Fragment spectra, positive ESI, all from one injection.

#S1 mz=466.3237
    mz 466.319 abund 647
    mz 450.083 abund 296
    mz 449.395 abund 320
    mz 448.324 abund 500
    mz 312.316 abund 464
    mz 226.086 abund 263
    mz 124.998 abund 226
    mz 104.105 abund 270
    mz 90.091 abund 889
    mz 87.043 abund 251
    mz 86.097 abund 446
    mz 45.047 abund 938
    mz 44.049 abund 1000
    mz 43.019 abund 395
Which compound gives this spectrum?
Low-mass fragments fit 90.091 C4H12NO+, 86.097 C5H12N+, 44.049 C2H6N+, 43.019 C2H3O+. Often a marker: 86.097 (leucine or isoleucine immonium); isomers are possible. Formula: undetermined. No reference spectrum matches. Retention time: 614 s.

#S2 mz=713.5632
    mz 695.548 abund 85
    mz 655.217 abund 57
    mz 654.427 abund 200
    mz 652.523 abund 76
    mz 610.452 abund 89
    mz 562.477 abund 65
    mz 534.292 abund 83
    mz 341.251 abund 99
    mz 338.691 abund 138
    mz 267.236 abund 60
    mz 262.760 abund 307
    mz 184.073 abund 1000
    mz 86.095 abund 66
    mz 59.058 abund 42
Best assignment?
Tentative composition C40H78N2O6P+. Retention time: 615 s.
Annotated peaks: 695.548 C40H76N2O5P+

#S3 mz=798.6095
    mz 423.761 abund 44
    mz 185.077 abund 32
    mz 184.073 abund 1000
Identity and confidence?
Tentatively the lipid SM 39:5;O3 (C44H81N2O7P, [M+NH4]+). Retention time: 617 s.

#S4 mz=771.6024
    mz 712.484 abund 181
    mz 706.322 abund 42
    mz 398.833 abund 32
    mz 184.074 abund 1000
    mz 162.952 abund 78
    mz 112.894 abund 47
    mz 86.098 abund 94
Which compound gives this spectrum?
Tentative composition C43H84N2O7P+. Retention time: 626 s.

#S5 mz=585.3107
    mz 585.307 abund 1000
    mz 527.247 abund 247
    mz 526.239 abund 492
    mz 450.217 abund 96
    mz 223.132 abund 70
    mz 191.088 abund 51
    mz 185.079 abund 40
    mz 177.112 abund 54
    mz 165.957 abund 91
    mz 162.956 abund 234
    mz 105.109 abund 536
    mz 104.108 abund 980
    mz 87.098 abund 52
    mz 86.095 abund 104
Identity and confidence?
Neutral losses: C3H9N to 526.239. Low-mass fragments fit 104.108 C5H14NO+. Often a marker: 104.108 (choline); isomers are possible. Formula: undetermined. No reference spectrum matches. Retention time: 636 s.

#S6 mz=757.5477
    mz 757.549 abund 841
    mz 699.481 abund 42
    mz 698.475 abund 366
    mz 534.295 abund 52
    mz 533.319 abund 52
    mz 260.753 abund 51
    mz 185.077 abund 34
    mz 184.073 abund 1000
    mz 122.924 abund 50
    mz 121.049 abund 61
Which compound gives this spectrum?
Tentative composition C41H78N2O8P+. Retention time: 642 s.
Annotated peaks: 757.549 C41H78N2O8P+ (precursor); 698.475 C38H69NO8P+; 533.319 C27H50O8P+; 121.049 C4H9O4+

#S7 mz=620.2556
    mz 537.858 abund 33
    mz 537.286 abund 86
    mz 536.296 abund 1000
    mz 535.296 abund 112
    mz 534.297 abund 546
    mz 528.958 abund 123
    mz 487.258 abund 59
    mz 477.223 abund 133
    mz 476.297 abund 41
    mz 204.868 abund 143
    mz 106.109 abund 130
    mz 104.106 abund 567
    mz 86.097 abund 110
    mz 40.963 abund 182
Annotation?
Low-mass fragments fit 104.106 C5H14NO+, 86.097 C5H12N+. Often a marker: 104.106 (choline); isomers are possible. Formula: undetermined. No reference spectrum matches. Retention time: 652 s.

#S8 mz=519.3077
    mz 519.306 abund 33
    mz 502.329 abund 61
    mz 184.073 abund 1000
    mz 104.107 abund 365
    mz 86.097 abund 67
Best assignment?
Low-mass fragments fit 104.107 C5H14NO+, 86.097 C5H12N+. Often a marker: 104.107 (choline); isomers are possible. Candidate ion formulas, none certain: C28H43N2O7+ (84% of fragment height). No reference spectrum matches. Retention time: 653 s.

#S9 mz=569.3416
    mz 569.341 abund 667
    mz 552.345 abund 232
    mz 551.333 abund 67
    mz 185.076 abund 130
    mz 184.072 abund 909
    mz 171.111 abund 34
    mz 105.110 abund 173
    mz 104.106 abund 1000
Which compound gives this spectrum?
Likely the lipid LPC 22:6 (C30H50NO7P, [M+H]+). What was isolated is the M+1 isotope of that ion. Retention time: 704 s.

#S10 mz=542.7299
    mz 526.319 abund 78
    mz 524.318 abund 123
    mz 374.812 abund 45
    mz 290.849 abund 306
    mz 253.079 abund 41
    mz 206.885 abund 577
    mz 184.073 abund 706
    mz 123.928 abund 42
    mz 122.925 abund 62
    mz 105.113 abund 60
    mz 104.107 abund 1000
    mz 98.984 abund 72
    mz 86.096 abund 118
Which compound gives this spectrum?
Low-mass fragments fit 104.107 C5H14NO+, 86.096 C5H12N+. Often a marker: 104.107 (choline); isomers are possible. Formula: undetermined. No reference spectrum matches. Retention time: 707 s.

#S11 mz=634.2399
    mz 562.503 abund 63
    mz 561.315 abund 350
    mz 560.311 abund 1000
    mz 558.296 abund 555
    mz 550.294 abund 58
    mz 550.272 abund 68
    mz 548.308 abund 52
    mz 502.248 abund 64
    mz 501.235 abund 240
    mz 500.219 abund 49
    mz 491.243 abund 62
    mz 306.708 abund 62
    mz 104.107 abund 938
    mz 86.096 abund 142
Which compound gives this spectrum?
Low-mass fragments fit 104.107 C5H14NO+, 86.096 C5H12N+. Often a marker: 104.107 (choline); isomers are possible. Formula: undetermined. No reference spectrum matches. Retention time: 712 s.

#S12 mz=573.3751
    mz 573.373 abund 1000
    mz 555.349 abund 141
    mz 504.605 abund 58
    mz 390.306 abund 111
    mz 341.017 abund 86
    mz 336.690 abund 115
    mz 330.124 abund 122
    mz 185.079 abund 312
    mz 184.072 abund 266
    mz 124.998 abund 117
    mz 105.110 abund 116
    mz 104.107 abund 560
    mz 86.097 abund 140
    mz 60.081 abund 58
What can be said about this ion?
Likely the lipid LPC 22:4 (C30H54NO7P, [M+H]+). What was isolated is the M+1 isotope of that ion. Retention time: 713 s.

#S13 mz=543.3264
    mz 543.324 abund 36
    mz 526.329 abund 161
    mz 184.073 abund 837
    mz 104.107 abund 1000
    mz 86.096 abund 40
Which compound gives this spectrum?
Tentatively the lipid LPC 20:5 (C28H48NO7P, [M+H]+). What was isolated is the M+1 isotope of that ion. Retention time: 722 s.

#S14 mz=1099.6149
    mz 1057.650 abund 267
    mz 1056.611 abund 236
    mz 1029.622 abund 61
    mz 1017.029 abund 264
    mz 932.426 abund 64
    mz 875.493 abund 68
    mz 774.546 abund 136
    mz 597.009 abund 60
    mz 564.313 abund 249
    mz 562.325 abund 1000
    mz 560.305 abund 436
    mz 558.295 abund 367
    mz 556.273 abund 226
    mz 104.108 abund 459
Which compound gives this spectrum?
Neutral losses: HNCO to 1056.611. Low-mass fragments fit 104.108 C5H14NO+. Often a marker: 104.108 (choline); isomers are possible. Formula: undetermined. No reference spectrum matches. Retention time: 723 s.

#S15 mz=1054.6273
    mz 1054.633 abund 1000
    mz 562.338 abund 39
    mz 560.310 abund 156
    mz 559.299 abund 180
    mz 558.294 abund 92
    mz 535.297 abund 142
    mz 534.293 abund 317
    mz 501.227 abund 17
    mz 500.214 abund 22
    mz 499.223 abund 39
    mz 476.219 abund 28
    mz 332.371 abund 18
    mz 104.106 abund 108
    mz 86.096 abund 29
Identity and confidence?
Low-mass fragments fit 104.106 C5H14NO+, 86.096 C5H12N+. Often a marker: 104.106 (choline); isomers are possible. Formula: undetermined. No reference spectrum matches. Retention time: 725 s.

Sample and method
Source: Homo sapiens
Mass spectrometer: 6545 Q-TOF LC/MS
Sample metadata: dose: 10 uL injection
Data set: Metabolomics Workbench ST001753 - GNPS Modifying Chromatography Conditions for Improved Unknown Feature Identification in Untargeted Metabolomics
